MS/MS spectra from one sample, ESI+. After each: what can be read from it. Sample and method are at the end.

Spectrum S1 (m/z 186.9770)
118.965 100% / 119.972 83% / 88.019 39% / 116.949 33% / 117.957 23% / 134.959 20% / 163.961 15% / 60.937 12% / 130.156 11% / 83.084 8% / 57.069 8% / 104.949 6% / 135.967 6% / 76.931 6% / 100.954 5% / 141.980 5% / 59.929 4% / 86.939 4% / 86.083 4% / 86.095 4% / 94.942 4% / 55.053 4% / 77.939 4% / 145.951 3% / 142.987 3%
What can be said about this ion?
Likely inorganic or metal-containing ion. Confidence 0.80. Retention 451 s.

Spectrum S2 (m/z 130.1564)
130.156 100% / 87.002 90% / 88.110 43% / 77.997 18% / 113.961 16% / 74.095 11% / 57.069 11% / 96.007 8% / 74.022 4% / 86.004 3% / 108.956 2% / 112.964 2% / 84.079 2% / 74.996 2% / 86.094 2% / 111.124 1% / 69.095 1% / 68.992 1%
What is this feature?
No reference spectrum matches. No formula scored well. Losses from the precursor: C3H6 to 88.110, C4H8 to 74.095. By mass alone: 57.069 C4H9+. Retention 452 s.

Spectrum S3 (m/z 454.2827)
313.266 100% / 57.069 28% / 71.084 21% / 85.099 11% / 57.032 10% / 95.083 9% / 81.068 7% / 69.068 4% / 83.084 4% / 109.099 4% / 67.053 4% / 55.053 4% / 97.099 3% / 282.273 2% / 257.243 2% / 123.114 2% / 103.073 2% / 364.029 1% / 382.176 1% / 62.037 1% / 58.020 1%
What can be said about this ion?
Ion formula probably C21H43NO7P+. The selected precursor is its M+2 isotope peak. Confidence 0.74. Retention 452 s.

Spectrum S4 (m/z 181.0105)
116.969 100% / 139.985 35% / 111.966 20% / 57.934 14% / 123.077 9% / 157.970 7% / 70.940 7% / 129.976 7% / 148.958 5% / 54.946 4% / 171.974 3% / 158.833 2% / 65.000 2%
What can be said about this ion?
Likely inorganic or metal-containing ion. Confidence 0.80. Retention 452 s.

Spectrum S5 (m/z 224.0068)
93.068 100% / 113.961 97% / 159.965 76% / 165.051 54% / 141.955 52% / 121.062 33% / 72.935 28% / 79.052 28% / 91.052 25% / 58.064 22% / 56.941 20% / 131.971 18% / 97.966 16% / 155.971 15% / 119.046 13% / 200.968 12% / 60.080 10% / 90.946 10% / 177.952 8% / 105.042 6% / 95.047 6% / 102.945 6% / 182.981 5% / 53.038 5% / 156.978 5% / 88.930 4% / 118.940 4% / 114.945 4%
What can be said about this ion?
Likely inorganic or metal-containing ion. Confidence 0.80. Retention 453 s.

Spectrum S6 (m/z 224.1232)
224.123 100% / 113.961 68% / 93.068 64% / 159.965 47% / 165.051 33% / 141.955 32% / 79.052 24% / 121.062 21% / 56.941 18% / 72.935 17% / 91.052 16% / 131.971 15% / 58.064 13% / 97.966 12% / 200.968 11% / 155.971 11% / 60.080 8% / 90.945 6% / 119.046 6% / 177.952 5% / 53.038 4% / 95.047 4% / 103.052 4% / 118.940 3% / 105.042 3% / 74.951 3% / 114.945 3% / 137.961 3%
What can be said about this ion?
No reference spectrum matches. No formula scored well. Losses from the precursor: C3H9N to 165.051. By mass alone: 60.080 C3H10N+, 58.064 C3H8N+. Retention 453 s.

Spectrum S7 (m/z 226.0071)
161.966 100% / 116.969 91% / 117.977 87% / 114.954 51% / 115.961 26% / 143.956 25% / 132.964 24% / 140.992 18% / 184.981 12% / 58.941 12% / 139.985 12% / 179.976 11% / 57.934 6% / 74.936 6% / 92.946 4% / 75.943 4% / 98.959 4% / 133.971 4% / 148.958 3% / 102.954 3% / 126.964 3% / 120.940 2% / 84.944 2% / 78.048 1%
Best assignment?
Likely inorganic or metal-containing ion. Confidence 0.80. Retention 453 s.

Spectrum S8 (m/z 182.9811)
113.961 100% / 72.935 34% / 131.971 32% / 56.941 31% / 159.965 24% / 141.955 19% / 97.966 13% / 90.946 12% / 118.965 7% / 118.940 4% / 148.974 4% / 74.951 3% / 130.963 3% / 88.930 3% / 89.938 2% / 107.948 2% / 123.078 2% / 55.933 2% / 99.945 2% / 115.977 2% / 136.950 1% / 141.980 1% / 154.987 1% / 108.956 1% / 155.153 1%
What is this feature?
Likely inorganic or metal-containing ion. Confidence 0.80. Retention 454 s.

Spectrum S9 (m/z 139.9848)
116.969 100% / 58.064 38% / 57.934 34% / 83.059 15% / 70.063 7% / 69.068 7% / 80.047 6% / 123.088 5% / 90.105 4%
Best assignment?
Likely inorganic or metal-containing ion. Confidence 0.80. Retention 454 s.

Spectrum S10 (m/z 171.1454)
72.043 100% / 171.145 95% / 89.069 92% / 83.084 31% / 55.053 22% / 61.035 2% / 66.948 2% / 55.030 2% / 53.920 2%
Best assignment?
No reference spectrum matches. No formula scored well. Retention 455 s.

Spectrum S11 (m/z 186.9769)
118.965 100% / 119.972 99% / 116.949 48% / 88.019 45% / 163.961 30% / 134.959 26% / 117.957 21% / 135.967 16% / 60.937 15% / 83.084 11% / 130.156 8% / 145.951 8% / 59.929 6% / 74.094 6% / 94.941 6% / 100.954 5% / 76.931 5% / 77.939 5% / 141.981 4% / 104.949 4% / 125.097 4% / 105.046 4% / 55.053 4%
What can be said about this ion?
Likely inorganic or metal-containing ion. Confidence 0.80. Retention 455 s.

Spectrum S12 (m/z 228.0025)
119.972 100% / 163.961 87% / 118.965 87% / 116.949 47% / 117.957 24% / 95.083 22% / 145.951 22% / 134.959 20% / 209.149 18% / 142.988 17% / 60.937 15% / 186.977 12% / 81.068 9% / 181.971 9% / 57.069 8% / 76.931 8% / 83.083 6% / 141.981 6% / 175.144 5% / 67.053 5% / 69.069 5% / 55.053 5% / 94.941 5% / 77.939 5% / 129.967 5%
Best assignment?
Likely inorganic or metal-containing ion. Confidence 0.80. Retention 455 s.

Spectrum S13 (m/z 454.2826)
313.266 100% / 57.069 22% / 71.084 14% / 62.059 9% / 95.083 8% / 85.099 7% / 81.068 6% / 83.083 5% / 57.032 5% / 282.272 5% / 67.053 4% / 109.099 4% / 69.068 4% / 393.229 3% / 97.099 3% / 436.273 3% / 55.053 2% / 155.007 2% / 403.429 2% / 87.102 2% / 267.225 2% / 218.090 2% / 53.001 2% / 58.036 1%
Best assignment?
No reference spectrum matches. No formula scored well. Losses from the precursor: C2H8NO4P to 313.266. By mass alone: 62.059 C2H8NO+, 57.069 C4H9+, 57.032 C3H5O+. Retention 456 s.

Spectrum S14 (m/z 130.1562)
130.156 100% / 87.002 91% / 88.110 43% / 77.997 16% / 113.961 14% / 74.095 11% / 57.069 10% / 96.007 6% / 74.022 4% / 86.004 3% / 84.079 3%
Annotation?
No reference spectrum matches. No formula scored well. Losses from the precursor: C3H6 to 88.110, C4H8 to 74.095. By mass alone: 57.069 C4H9+. Retention 456 s.

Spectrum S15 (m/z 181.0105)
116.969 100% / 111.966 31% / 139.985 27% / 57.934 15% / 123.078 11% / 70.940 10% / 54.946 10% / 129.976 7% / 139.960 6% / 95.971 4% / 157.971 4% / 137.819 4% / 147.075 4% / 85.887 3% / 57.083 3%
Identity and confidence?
Likely inorganic or metal-containing ion. Confidence 0.80. Retention 456 s.

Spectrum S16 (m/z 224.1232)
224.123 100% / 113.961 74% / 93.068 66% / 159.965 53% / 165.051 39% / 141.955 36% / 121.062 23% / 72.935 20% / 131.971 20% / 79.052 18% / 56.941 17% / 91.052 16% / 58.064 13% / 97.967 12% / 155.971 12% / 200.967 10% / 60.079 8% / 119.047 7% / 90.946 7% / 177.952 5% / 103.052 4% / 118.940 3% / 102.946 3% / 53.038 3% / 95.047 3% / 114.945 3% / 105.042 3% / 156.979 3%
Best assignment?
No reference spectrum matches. No formula scored well. Losses from the precursor: C3H9N to 165.051. By mass alone: 60.079 C3H10N+, 58.064 C3H8N+. Retention 456 s.

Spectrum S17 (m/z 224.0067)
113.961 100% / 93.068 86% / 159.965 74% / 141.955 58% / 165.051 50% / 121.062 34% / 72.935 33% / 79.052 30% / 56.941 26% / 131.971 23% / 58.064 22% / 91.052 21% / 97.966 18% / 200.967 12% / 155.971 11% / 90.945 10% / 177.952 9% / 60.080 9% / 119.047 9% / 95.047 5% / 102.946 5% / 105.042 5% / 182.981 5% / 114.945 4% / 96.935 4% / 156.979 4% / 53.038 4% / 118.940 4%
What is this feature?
Likely inorganic or metal-containing ion. Confidence 0.80. Retention 457 s.

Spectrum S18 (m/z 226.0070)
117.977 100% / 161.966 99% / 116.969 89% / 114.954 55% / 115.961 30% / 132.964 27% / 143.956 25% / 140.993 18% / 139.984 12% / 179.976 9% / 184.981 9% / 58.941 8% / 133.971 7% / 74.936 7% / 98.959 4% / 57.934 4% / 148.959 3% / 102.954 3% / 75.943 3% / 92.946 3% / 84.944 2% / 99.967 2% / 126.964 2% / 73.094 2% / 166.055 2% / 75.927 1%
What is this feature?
Likely inorganic or metal-containing ion. Confidence 0.80. Retention 457 s.

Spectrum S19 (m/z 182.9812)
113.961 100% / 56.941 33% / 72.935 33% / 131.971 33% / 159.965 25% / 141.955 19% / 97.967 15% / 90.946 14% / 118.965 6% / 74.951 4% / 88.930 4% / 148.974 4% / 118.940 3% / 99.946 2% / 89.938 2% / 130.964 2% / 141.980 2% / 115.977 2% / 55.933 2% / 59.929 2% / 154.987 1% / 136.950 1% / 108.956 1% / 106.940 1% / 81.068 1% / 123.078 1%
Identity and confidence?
Likely inorganic or metal-containing ion. Confidence 0.80. Retention 458 s.

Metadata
Organism or sample type: Mus musculus
Mass spectrometer: Q Exactive
Study: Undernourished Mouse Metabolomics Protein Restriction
